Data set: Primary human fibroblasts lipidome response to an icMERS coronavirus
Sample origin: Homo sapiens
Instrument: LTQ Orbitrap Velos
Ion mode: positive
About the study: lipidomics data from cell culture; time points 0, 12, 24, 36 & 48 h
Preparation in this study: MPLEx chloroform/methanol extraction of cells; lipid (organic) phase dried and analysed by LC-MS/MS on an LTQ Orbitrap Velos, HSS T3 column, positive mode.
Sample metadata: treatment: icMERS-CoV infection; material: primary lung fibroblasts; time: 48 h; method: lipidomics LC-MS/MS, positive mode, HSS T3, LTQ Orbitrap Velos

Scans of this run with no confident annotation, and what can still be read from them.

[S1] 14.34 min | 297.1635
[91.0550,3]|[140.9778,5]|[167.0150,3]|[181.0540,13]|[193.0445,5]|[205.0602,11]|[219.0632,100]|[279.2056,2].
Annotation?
Composition C23H21+; not identified further. This scan alone may not settle the call. Much of the strong signal is not assigned to this ion.

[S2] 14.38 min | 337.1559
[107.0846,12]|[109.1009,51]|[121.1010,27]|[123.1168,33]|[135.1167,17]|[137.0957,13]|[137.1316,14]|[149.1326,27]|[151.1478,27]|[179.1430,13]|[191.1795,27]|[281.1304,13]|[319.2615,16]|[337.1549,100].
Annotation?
By mass alone: 151.1478 C11H19+, 149.1326 C11H17+, 137.1316 C10H17+, 135.1167 C10H15+, 123.1168 C9H15+, 121.1010 C9H13+, 109.1009 C8H13+. Ranked ion formulas (unconfirmed): C18H26O4P+ (score 0.37, explains 87%). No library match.

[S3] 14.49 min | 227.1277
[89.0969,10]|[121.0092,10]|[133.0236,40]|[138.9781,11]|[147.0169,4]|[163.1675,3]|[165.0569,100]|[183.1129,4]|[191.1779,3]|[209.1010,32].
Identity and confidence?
Composition C12H19O4+; not identified further. This scan alone may not settle the call. Much of the strong signal is not assigned to this ion.

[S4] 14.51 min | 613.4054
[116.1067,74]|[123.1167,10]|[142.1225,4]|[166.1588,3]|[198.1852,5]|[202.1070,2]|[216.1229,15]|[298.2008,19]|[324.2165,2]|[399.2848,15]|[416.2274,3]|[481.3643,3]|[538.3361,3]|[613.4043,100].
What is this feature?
C32H57N2O9+; most likely C32H56N2O9 as [M+H]+. No structure assigned. (p = 0.76).
Assigned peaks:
  116.1067 C6H14NO+
  123.1167 C9H15+
  142.1225 C8H16NO+
  166.1588 C11H20N+
  198.1852 C12H24NO+
  216.1229 C10H18NO4+
  298.2008 C16H28NO4+
  399.2848 C21H39N2O5+
  613.4043 C32H57N2O9+ precursor

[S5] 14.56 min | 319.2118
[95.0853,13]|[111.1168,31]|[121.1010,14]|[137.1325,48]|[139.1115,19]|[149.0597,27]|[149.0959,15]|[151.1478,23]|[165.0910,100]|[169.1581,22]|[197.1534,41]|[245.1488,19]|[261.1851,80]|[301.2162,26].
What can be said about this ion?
By mass alone: 151.1478 C11H19+, 139.1115 C9H15O+, 137.1325 C10H17+, 111.1168 C8H15+, 95.0853 C7H11+. Ranked ion formulas (unconfirmed): C17H27N4O2+ (score 0.12, explains 87%). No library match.

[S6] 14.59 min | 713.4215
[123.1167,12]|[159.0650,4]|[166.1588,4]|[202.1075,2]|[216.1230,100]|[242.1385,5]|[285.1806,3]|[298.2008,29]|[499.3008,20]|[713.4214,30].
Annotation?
Ion formula probably C36H61N2O12+. (p = 0.67).
Assigned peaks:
  123.1167 C9H15+
  159.0650 C7H11O4+
  166.1588 C11H20N+
  216.1230 C10H18NO4+
  242.1385 C12H20NO4+
  298.2008 C16H28NO4+
  499.3008 C25H43N2O8+
  713.4214 C36H61N2O12+ precursor

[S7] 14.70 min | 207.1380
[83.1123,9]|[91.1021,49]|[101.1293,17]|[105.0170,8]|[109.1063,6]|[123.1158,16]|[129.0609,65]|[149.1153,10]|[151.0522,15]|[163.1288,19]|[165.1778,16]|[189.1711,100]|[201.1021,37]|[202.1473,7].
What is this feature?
Composition C13H19O2+; not identified further. This scan alone may not settle the call. Much of the strong signal is not assigned to this ion.

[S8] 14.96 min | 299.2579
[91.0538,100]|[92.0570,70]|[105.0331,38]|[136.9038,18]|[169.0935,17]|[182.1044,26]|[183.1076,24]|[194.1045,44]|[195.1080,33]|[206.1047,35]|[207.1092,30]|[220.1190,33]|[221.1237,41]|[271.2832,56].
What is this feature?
Ion formula probably C18H35O3+. Another ion of the same compound would help confirm this.

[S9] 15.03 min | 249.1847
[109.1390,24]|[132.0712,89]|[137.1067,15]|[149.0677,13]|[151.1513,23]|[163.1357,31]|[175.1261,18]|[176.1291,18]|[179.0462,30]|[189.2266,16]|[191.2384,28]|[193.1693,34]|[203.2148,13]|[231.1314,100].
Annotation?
Composition C16H25O2+; not identified further. This scan alone may not settle the call. Much of the strong signal is not assigned to this ion.

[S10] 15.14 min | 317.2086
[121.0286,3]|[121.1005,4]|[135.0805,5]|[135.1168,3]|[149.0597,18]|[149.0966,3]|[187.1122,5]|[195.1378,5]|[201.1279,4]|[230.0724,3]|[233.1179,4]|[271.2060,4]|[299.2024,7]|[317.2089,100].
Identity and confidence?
By mass alone: 149.0966 C10H13O+, 135.1168 C10H15+, 135.0805 C9H11O+, 121.1005 C9H13+. No confident formula. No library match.

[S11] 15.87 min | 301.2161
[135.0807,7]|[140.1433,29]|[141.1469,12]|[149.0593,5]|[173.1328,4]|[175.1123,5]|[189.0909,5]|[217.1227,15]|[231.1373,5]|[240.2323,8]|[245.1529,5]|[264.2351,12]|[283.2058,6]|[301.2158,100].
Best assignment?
C20H29O2+; most likely C20H28O2 as [M+H]+. No structure assigned. (p = 0.75).
Assigned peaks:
  135.0807 C9H11O+
  149.0593 C9H9O2+
  173.1328 C13H17+
  175.1123 C12H15O+
  189.0909 C12H13O2+
  217.1227 C14H17O2+ loss of C6H12
  231.1373 C15H19O2+ loss of C5H10
  245.1529 C16H21O2+ loss of C4H8
  283.2058 C20H27O+ loss of H2O
  301.2158 C20H29O2+ precursor

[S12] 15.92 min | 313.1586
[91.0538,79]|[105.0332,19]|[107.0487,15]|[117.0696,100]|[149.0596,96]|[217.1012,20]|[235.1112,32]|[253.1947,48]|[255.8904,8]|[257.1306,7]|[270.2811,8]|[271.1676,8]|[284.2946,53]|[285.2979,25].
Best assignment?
Ion formula probably C23H21O+. This spectrum alone may not be enough to confirm it. (p = 0.57).
Assigned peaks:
  91.0538 C7H7+
  105.0332 C7H5O+
  107.0487 C7H7O+
  117.0696 C9H9+
  217.1012 C17H13+ loss of C6H8O
  235.1112 C17H15O+ loss of C6H6
Possible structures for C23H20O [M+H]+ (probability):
  1,3,5-triphenylpent-4-en-1-one, O=C(CC(C=Cc1ccccc1)c1ccccc1)c1ccccc1: 10%
  not listed: 90%

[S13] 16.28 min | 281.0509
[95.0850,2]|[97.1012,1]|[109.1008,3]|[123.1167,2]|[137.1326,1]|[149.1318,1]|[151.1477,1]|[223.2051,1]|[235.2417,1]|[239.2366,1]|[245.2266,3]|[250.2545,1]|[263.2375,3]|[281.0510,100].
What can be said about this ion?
No confident formula. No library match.

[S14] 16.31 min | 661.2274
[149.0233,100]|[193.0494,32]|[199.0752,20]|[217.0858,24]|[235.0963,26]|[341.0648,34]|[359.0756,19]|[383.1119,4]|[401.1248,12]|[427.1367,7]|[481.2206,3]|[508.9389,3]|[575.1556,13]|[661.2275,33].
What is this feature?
Ion formula probably C36H37O12+. (p = 0.72).
Assigned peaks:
  149.0233 C8H5O3+
  193.0494 C10H9O4+
  199.0752 C13H11O2+
  217.0858 C13H13O3+
  235.0963 C13H15O4+
  341.0648 C18H13O7+
  359.0756 C18H15O8+
  383.1119 C21H19O7+
  427.1367 C23H23O8+
  575.1556 C31H27O11+ loss of C5H10O
  661.2275 C36H37O12+ precursor
Possible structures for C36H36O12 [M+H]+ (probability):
  CC1(C)COC(=O)c2ccccc2C(=O)OCCOC(=O)c2ccccc2C(=O)OCC(C)(C)COC(=O)c2ccccc2C(=O)OC1 (in silico): 15%
  not listed: 85%

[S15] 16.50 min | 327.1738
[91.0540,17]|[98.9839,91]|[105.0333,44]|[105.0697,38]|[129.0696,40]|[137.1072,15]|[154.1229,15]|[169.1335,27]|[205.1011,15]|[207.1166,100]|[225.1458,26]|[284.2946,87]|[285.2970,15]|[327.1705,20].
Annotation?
Ion formula probably C24H23O+.

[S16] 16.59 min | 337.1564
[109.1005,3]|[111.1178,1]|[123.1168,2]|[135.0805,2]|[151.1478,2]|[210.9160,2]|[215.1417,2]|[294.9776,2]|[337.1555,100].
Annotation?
Ion formula probably C19H26ClO3+. (p = 0.55).
Assigned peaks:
  109.1005 C8H13+
  123.1168 C9H15+
  135.0805 C9H11O+
  151.1478 C11H19+
  337.1555 C19H26ClO3+ precursor
Possible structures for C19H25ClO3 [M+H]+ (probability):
  CC1(C)C2CCC(CCOC(=O)COc3ccc(Cl)cc3)C1C2: 43%
  not listed: 57%

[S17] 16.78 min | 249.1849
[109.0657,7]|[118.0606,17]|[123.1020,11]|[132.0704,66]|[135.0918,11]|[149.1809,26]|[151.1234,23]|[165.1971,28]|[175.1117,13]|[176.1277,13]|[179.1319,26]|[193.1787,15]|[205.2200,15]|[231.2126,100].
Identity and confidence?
Composition C16H25O2+; not identified further. This scan alone may not settle the call. Much of the strong signal is not assigned to this ion.

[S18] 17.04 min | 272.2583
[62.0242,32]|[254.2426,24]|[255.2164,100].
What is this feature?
Composition C16H34NO2+; not identified further. Much of the strong signal is not assigned to this ion.

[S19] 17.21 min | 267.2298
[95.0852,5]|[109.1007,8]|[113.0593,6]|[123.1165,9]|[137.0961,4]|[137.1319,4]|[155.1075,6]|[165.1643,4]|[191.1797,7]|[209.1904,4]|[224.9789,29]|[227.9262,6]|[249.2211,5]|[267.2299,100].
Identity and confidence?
By mass alone: 137.1319 C10H17+, 123.1165 C9H15+, 109.1007 C8H13+, 95.0852 C7H11+. No confident formula. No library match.

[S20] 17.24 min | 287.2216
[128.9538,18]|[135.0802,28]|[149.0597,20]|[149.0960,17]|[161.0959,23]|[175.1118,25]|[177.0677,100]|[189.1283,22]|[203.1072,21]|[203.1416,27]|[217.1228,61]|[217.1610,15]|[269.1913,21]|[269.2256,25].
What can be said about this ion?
Ion formula probably C16H31O4+. This scan alone may not settle the call.

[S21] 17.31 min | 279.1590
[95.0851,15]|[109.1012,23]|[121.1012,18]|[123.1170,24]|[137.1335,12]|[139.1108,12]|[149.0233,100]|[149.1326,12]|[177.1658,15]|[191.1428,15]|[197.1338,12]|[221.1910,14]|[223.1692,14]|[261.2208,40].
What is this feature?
C16H23O4+; most likely C16H22O4 as [M+H]+. No structure assigned. Likely class: Benzene and substituted derivatives. (p = 0.81).
Assigned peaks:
  95.0851 C7H11+
  109.1012 C8H13+
  121.1012 C9H13+
  123.1170 C9H15+
  139.1108 C9H15O+
  149.0233 C8H5O3+
  149.1326 C11H17+
  191.1428 C13H19O+ loss of C3H4O3
  223.1692 C14H23O2+ loss of C2O2
Possible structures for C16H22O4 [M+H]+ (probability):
  Dibutyl phthalate, CCCCOC(=O)c1ccccc1C(=O)OCCCC: 9%
  Diisobutyl phthalate, CC(C)COC(=O)c1ccccc1C(=O)OCC(C)C: 3%
  not listed: 88%

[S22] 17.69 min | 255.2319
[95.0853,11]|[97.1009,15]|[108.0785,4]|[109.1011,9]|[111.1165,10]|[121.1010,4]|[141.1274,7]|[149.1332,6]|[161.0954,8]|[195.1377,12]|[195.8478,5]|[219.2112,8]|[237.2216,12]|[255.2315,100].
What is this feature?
C16H31O2+; most likely C16H30O2 as [M+H]+. No structure assigned. (p = 0.81).
Assigned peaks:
  95.0853 C7H11+
  97.1009 C7H13+
  109.1011 C8H13+
  111.1165 C8H15+
  121.1010 C9H13+
  141.1274 C9H17O+
  219.2112 C16H27+ loss of 2 H2O
  237.2216 C16H29O+ loss of H2O
  255.2315 C16H31O2+ precursor
Possible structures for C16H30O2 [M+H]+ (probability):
  5-hexadecanolide, CCCCCCCCCCCC1CCCC(=O)O1: 8%
  not listed: 92%

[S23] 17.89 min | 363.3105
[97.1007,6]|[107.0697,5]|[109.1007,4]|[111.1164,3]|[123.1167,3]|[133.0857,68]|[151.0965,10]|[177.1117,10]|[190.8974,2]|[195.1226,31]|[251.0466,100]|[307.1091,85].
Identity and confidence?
Ion formula probably C20H43O5+.

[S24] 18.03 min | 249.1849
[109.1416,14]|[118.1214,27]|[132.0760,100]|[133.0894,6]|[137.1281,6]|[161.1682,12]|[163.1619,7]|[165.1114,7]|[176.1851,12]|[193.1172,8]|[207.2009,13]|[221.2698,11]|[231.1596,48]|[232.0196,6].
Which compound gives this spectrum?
Composition C16H25O2+; not identified further. This scan alone may not settle the call. Much of the strong signal is not assigned to this ion.

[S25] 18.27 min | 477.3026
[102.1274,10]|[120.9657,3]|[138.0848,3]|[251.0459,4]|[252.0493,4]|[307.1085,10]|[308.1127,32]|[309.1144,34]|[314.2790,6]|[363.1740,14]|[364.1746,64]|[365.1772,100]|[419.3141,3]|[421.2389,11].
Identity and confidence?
Losses from the precursor: C4H8 to 421.2389. By mass alone: 102.1274 C6H16N+. No confident formula. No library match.

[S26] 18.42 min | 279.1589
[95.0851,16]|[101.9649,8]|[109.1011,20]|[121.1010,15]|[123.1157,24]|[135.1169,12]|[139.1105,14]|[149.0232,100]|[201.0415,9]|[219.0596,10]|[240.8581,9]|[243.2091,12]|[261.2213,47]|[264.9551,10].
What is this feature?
C16H23O4+; most likely C16H22O4 as [M+H]+. No structure assigned. This scan alone may not settle the call. (p = 0.80).
Assigned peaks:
  95.0851 C7H11+
  109.1011 C8H13+
  121.1010 C9H13+
  135.1169 C10H15+
  149.0232 C8H5O3+
Possible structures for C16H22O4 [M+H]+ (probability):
  Dibutyl phthalate, CCCCOC(=O)c1ccccc1C(=O)OCCCC: 15%
  Diisobutyl phthalate, CC(C)COC(=O)c1ccccc1C(=O)OCC(C)C: 4%
  not listed: 81%

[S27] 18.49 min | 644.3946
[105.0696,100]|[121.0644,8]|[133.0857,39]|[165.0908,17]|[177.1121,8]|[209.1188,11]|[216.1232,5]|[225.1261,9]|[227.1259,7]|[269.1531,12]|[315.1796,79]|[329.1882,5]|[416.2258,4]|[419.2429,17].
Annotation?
By mass alone: 133.0857 C6H13O3+, 105.0696 C8H9+. No confident formula. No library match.

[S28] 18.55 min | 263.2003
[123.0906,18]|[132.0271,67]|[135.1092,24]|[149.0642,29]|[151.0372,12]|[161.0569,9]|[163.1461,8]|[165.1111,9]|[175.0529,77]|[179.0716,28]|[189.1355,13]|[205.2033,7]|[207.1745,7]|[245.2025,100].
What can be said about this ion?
Composition C17H27O2+; not identified further. This scan alone may not settle the call. Much of the strong signal is not assigned to this ion.

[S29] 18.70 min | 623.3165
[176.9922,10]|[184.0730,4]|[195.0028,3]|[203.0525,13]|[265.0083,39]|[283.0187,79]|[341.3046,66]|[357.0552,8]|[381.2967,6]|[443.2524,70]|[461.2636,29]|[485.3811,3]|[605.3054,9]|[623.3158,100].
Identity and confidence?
Tentatively the lipid LPI 18:0 (C27H53O12P, [M+Na]+). (p = 0.51).
Assigned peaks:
  176.9922 C3H7NaO5P+
  203.0525 C6H12NaO6+
  265.0083 C6H11NaO8P+
  283.0187 C6H13NaO9P+
  341.3046 C21H41O3+
  357.0552 C9H19NaO11P+
  381.2967 C21H42NaO4+
  443.2524 C21H41NaO6P+
  461.2636 C21H43NaO7P+
  605.3054 C27H51NaO11P+ loss of H2O
  623.3158 C27H53NaO12P+ precursor
